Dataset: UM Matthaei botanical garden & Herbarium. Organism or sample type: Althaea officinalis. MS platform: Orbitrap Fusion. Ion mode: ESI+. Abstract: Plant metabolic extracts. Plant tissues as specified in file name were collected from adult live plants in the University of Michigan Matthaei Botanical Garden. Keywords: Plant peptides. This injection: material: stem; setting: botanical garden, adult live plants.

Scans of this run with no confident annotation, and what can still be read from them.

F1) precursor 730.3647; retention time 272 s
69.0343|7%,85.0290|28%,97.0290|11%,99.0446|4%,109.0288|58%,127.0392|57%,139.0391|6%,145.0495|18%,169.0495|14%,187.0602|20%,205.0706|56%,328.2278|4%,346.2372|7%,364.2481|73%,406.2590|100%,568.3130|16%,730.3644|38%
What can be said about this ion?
C35H56NO15+; most likely C35H55NO15 as [M+H]+. No structure assigned.
Peak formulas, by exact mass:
- 69.0343: C4H5O+
- 85.0290: C4H5O2+
- 97.0290: C5H5O2+
- 99.0446: C5H7O2+
- 109.0288: C6H5O2+
- 127.0392: C6H7O3+
- 139.0391: C7H7O3+
- 145.0495: C6H9O4+
- 169.0495: C8H9O4+
- 187.0602: C8H11O5+
- 205.0706: C8H13O6+
- 328.2278: C21H30NO2+
- 346.2372: C21H32NO3+
- 364.2481: C21H34NO4+
- 406.2590: C23H36NO5+
- 568.3130: C29H46NO10+ (loss of C6H10O5)
- 730.3644: precursor

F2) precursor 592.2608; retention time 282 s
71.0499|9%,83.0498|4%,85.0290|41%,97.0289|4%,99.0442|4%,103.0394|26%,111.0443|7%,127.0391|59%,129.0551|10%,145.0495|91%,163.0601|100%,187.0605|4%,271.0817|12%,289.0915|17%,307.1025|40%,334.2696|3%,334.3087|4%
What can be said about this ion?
Ranked ion formulas (unconfirmed): C26H42NO14+ (score 0.83, explains 93%). If right, neutral C26H38O14, [M+NH4]+. Assuming C26H42NO14+: fragment formulas: 307.1025 C12H19O9+, 289.0915 C12H17O8+, 271.0817 C12H15O7+, 163.0601 C6H11O5+, 145.0495 C6H9O4+, 129.0551 C6H9O3+, 127.0391 C6H7O3+, 111.0443 C6H7O2+, 103.0394 C4H7O3+, 97.0289 C5H5O2+, 85.0290 C4H5O2+, 71.0499 C4H7O+.

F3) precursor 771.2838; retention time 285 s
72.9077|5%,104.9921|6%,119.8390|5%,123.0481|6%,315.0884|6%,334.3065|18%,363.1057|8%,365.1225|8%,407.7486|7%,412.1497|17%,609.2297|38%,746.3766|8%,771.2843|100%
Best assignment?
C37H48NaO16+; most likely C37H48O16 as [M+Na]+. No structure assigned. A better scan would help confirm this.
Peak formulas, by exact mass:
- 363.1057: C16H20NaO8+
- 412.1497: C21H25NaO7+•
- 609.2297: C31H38NaO11+ (loss of C6H10O5)
- 771.2843: precursor
Ranked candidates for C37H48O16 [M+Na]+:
- COc1cc(C(OC2OC(CO)C(O)C(O)C2O)C(CO)Oc2c(OC)cc(C3Oc4c(OC)cc(CCCO)cc4C3CO)cc2OC)ccc1O (in silico) (0.09)
- COc1cc(C(O)C(COC2OC(CO)C(O)C(O)C2O)Oc2c(OC)cc(C3Oc4c(OC)cc(CCCO)cc4C3CO)cc2OC)ccc1O (in silico) (0.03)
- other (0.88)

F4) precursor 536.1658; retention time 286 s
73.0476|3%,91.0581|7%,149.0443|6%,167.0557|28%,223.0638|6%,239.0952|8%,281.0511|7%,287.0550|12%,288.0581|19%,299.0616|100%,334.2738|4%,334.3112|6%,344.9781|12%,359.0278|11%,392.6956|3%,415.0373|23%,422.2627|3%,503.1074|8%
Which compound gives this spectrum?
Reads as siloxane background ion.

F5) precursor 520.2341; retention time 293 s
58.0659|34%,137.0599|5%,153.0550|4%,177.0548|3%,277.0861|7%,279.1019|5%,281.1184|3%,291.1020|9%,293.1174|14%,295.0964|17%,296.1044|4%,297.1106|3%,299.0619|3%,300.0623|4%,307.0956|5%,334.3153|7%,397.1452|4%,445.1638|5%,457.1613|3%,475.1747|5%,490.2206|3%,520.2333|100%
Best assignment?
No confident match or formula.

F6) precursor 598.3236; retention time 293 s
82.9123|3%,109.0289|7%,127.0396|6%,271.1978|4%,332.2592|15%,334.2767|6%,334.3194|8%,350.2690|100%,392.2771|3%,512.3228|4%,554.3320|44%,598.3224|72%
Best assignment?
Not annotated.

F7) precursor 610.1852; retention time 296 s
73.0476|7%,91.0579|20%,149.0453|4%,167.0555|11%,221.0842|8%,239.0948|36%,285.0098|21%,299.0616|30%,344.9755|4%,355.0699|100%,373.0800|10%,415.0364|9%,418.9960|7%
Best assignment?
Reads as siloxane background ion.

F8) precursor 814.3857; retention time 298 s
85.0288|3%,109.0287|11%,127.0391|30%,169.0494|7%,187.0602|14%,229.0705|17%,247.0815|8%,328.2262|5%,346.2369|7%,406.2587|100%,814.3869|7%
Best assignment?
Ion formula probably C39H60NO17+.
Peak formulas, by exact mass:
- 109.0287: C6H5O2+
- 127.0391: C6H7O3+
- 169.0494: C8H9O4+
- 187.0602: C8H11O5+
- 229.0705: C10H13O6+
- 247.0815: C10H15O7+
- 328.2262: C21H30NO2+
- 346.2369: C21H32NO3+
- 406.2587: C23H36NO5+
- 814.3869: precursor

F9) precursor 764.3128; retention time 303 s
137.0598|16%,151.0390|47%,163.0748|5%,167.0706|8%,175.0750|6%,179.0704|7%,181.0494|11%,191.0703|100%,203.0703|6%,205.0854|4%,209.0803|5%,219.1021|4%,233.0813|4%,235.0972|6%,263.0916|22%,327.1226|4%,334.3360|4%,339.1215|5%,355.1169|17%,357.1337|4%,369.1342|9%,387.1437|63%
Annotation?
[M+NH4]+ of C37H46O16; a weak lead is COc1cc(C2OC(c3cc(OC)c(OC(CO)C(O)c4ccc(OC5OC(CO)C(O)C(O)C5O)c(OC)c4)c(OC)c3)C3COCC23)ccc1O or something close to it. Class: Lignan glycosides.
Peak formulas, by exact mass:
- 137.0598: C8H9O2+
- 151.0390: C8H7O3+
- 163.0748: C10H11O2+
- 175.0750: C11H11O2+
- 179.0704: C10H11O3+
- 181.0494: C9H9O4+
- 191.0703: C11H11O3+
- 203.0703: C12H11O3+
- 209.0803: C11H13O4+
- 233.0813: C13H13O4+
- 235.0972: C13H15O4+
- 263.0916: C14H15O5+
- 327.1226: C19H19O5+
- 339.1215: C20H19O5+
- 355.1169: C20H19O6+
- 369.1342: C21H21O6+
- 387.1437: C21H23O7+

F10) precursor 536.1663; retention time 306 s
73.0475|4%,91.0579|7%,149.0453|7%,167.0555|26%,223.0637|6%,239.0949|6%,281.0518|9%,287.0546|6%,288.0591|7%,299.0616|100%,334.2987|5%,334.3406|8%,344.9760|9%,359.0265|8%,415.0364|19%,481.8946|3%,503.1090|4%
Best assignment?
Reads as siloxane background ion.

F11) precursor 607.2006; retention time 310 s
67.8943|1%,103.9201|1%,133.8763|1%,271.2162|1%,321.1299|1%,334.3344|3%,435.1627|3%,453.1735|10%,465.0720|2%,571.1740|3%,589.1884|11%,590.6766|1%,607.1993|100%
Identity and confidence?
Ion formula probably C27H36NaO14+.
Peak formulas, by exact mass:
- 321.1299: C15H22NaO6+
- 435.1627: C20H28NaO9+ (loss of C7H8O5)
- 453.1735: C20H30NaO10+ (loss of C7H6O4)
- 589.1884: C27H34NaO13+ (loss of H2O)
- 607.1993: precursor

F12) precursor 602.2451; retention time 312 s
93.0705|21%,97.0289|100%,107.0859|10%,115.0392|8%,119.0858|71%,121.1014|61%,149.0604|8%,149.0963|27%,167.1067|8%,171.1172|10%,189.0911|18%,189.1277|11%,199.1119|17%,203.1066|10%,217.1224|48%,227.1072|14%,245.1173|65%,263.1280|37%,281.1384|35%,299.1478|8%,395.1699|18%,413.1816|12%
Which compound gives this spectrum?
Ion formula probably C27H40NO14+.
Peak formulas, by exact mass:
- 93.0705: C7H9+
- 97.0289: C5H5O2+
- 107.0859: C8H11+
- 115.0392: C5H7O3+
- 119.0858: C9H11+
- 121.1014: C9H13+
- 149.0604: C9H9O2+
- 149.0963: C10H13O+
- 167.1067: C10H15O2+
- 171.1172: C13H15+
- 189.0911: C12H13O2+
- 189.1277: C13H17O+
- 199.1119: C14H15O+
- 203.1066: C13H15O2+
- 217.1224: C14H17O2+
- 227.1072: C15H15O2+
- 245.1173: C15H17O3+
- 263.1280: C15H19O4+
- 281.1384: C15H21O5+
- 299.1478: C15H23O6+
- 395.1699: C20H27O8+
- 413.1816: C20H29O9+ (loss of C7H11NO5)

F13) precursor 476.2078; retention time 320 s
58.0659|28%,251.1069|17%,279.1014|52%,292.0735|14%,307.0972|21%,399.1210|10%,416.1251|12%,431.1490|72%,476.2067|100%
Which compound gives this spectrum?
Losses from the precursor: C2H7N to 431.1490. Ranked ion formulas (unconfirmed): C28H30NO6+ (score 0.77, explains 85%). If right, neutral C28H29NO6, [M+H]+. Assuming C28H30NO6+: peaks explained: 431.1490 C26H23O6+, 399.1210 C25H19O5+, 307.0972 C19H15O4+, 279.1014 C18H15O3+, 251.1069 C17H15O2+, 58.0659 C3H8N+.

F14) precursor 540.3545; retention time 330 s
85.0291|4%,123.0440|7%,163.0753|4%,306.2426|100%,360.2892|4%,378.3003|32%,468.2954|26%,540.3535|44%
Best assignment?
Losses from the precursor: C6H10O5 to 378.3003. Ranked ion formulas (unconfirmed): C29H50NO8+ (score 0.33, explains 80%).

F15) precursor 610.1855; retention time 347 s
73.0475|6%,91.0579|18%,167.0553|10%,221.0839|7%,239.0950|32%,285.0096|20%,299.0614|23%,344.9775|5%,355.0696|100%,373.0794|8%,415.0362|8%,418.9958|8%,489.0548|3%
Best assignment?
Reads as siloxane background ion.

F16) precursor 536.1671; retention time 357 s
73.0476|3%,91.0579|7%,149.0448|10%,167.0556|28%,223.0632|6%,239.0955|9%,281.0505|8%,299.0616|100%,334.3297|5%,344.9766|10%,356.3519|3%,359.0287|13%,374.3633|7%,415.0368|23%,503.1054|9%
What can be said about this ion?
Reads as siloxane background ion.

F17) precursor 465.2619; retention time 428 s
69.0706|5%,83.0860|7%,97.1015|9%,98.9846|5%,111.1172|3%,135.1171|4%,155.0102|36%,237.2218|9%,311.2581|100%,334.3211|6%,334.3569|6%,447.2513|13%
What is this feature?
Tentatively the lipid LPG 16:1 (C22H43O9P, [M+H-H2O]+).
Peak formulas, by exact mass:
- 69.0706: C5H9+
- 83.0860: C6H11+
- 97.1015: C7H13+
- 98.9846: H4O4P+
- 155.0102: C3H8O5P+
- 237.2218: C16H29O+
- 311.2581: C19H35O3+ (loss of C3H7O5P)
- 447.2513: C22H40O7P+ (loss of H2O)

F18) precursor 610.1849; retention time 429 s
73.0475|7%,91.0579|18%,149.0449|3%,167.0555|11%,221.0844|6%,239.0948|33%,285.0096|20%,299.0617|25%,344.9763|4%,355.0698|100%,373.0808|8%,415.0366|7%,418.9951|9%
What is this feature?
Reads as siloxane background ion.

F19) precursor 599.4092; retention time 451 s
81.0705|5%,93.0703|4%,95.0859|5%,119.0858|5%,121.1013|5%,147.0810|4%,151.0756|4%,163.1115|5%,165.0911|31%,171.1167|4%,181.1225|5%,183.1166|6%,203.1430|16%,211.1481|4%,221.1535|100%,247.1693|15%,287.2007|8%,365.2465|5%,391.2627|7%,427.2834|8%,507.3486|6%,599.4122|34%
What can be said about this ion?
Ion formula probably C40H55O4+. Class: Prenol lipids.
Peak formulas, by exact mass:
- 81.0705: C6H9+
- 95.0859: C7H11+
- 119.0858: C9H11+
- 121.1013: C9H13+
- 151.0756: C9H11O2+
- 163.1115: C11H15O+
- 165.0911: C10H13O2+
- 171.1167: C13H15+
- 181.1225: C11H17O2+
- 183.1166: C14H15+
- 203.1430: C14H19O+
- 211.1481: C16H19+
- 221.1535: C14H21O2+
- 247.1693: C16H23O2+
- 287.2007: C19H27O2+
- 365.2465: C25H33O2+
- 391.2627: C27H35O2+
- 427.2834: C27H39O4+ (loss of C13H16)
- 507.3486: C33H47O4+ (loss of C7H8)
- 599.4122: precursor

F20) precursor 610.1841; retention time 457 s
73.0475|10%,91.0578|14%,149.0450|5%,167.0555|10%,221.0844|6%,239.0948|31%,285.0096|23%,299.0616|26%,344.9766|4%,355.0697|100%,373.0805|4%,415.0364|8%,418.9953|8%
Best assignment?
Reads as siloxane background ion.

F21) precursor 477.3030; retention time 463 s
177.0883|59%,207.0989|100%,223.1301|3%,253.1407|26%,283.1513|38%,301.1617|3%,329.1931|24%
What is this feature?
No confident match or formula.

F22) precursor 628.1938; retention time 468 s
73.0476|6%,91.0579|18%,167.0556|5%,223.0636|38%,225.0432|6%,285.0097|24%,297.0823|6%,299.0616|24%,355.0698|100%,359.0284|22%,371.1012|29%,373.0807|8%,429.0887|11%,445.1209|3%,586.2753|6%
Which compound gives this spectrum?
Reads as siloxane background ion.
